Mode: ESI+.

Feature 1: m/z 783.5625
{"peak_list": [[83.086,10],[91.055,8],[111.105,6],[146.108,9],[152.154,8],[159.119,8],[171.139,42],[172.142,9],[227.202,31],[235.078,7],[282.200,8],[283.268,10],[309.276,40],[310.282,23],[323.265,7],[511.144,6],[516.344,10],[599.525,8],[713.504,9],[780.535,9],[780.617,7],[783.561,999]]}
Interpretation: Not annotated. Eluted at 453 s.

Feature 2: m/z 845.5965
{"peak_list": [[227.200,69,"C14H27O2+"],[228.202,37],[283.265,14,"C18H35O2+"],[311.294,11,"C20H39O2+"],[645.419,9,"C32H62NaO11+"],[841.642,27],[842.649,9],[845.597,999,"precursor"]]}
Interpretation: Tentatively CCCCCCCCCCCC(=O)OCCOCCOCCOCCOCCOCCOCCOCCOCCOCCOC(=O)CCCCCCCCCCC or a related isomer (C44H86O13, [M+Na]+). Eluted at 425 s.
Chance of each structure for C44H86O13 [M+Na]+: CCCCCCCCCCCC(=O)OCCOCCOCCOCCOCCOCCOCCOCCOCCOCCOC(=O)CCCCCCCCCCC, p=68% | none of these, p=32%

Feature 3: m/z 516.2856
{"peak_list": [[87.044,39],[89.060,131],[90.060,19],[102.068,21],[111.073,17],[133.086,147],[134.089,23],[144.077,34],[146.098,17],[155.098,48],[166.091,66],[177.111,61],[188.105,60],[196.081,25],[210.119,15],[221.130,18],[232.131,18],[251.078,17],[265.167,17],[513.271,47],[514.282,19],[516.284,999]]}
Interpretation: No annotation. Eluted at 154 s.

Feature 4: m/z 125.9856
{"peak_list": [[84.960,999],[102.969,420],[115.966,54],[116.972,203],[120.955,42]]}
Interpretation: Likely calcium adduct ion: CaC3H4NO2+. Eluted at 765 s.

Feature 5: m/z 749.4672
{"peak_list": [[81.070,8,"C6H9+"],[89.060,11,"C4H9O2+"],[135.116,9,"C10H15+"],[161.133,8],[171.138,69,"C10H19O2+"],[255.235,18],[256.233,15],[277.098,10],[319.132,15,"C21H19O3+"],[363.159,11,"C23H23O4+"],[407.189,10,"C18H31O10+"],[453.292,8],[495.241,21,"C22H39O12+"],[513.318,14],[521.263,10],[539.274,8],[631.378,8],[691.459,46,"C36H67O12+ loss of C2H2O2"],[692.457,17],[693.381,12],[747.487,11],[749.466,999,"precursor"]]}
Interpretation: Tentative composition C38H69O14+. Eluted at 297 s.

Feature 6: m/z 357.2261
{"peak_list": [[79.055,195,"C6H7+"],[91.055,51],[93.070,164,"C7H9+"],[95.085,141,"C7H11+"],[97.101,76,"C7H13+"],[107.085,228,"C8H11+"],[108.088,72],[109.101,55,"C8H13+"],[111.082,60],[121.100,339,"C9H13+"],[123.117,50,"C9H15+"],[135.116,148,"C10H15+"],[149.133,87,"C11H17+"],[163.146,60],[177.163,999,"C13H21+"],[178.174,112],[207.107,53],[215.122,57],[217.196,90,"C16H25+"],[246.122,51],[317.783,52],[332.222,55]]}
Interpretation: Ion C19H33O6+, likely [M+H]+ of C19H32O6; structure open. Eluted at 248 s.

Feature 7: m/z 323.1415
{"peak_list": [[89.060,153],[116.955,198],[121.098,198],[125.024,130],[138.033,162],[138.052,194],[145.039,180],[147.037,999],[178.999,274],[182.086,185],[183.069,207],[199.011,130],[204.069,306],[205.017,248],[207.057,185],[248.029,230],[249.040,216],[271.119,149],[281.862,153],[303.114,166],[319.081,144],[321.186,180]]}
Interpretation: Not annotated. Eluted at 135 s.

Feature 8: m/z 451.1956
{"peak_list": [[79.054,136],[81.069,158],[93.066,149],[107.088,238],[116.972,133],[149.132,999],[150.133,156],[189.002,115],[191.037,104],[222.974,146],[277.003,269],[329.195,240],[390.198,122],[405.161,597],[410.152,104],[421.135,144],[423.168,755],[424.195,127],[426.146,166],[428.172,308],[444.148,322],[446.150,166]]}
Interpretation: Ion C24H32FO5S+, likely [M+H]+ of C24H31FO5S; structure open. Eluted at 211 s.

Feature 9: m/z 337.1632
{"peak_list": [[85.026,62,"C2H6NaO2+"],[93.071,19,"C7H9+"],[107.060,34],[116.063,47,"C9H8+•"],[129.068,53],[135.118,125,"C10H15+"],[148.058,36],[149.135,51],[165.060,47],[185.137,45],[197.018,48],[217.116,40],[254.161,42],[277.143,303,"C16H21O4+ loss of H5NaO2"],[278.131,48],[279.227,36],[287.181,54],[291.069,34],[326.020,56],[335.224,20],[337.163,999,"precursor"]]}
Interpretation: Tentative composition C16H26NaO6+. A better scan would help confirm this. Eluted at 208 s.

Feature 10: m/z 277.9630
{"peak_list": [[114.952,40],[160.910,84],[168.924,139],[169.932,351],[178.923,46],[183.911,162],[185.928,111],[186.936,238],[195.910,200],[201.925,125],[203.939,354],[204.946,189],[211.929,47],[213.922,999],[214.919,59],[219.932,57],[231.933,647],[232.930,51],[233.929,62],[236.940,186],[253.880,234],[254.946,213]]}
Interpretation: Reads as inorganic or metal-containing ion. Eluted at 636 s.

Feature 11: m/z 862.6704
{"peak_list": [[227.200,999,"C14H27O2+"],[228.204,143],[271.224,13],[309.278,858,"C20H37O2+"],[310.281,160],[311.285,25],[353.305,14],[359.279,14],[441.354,13],[858.637,288],[859.641,127],[860.645,27]]}
Interpretation: Tentative composition C58H88NO4+. Another ion of the same compound would help confirm this. Eluted at 499 s.

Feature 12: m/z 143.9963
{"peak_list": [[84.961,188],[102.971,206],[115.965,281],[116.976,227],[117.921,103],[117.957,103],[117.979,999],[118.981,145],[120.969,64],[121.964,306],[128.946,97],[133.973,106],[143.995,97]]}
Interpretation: Reads as inorganic or metal-containing ion. Eluted at 764 s.

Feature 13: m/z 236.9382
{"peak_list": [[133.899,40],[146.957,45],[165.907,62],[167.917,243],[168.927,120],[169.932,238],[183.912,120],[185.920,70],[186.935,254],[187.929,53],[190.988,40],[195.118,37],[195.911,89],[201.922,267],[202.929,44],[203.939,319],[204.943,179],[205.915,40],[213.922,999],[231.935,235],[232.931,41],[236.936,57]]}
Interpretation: Reads as inorganic or metal-containing ion. A better scan would help confirm this. Eluted at 628 s.

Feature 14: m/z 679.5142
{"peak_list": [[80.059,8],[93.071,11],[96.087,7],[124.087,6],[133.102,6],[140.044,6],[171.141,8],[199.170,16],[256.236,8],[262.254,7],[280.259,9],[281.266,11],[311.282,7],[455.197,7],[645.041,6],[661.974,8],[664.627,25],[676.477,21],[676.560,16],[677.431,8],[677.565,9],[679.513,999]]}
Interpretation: Unassigned. Eluted at 505 s.

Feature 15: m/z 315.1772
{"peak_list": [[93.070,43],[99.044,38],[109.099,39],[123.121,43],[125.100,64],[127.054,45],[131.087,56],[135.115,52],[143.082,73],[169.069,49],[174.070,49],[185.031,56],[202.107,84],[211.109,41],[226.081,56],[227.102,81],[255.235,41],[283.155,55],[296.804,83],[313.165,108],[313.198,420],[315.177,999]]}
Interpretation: Neutral losses: C6H12O6 to 135.115. Eluted at 170 s.

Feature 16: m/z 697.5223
{"peak_list": [[227.201,11,"C14H27O2+"],[228.201,7],[256.234,7],[497.346,6,"C26H50NaO7+"],[697.523,999,"precursor"]]}
Interpretation: Ion C38H74NaO9+, likely [M+Na]+ of C38H74O9; structure open. Another ion of the same compound would help confirm this. Eluted at 489 s.

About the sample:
Organism: Homo sapiens
Acquired on: maXis
Preparation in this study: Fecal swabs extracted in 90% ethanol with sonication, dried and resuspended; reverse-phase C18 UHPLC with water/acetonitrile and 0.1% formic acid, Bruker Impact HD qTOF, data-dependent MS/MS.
Material: feces (swab extract)
Extract: 90% ethanol
Dataset: AMG 500 09202016
Keywords: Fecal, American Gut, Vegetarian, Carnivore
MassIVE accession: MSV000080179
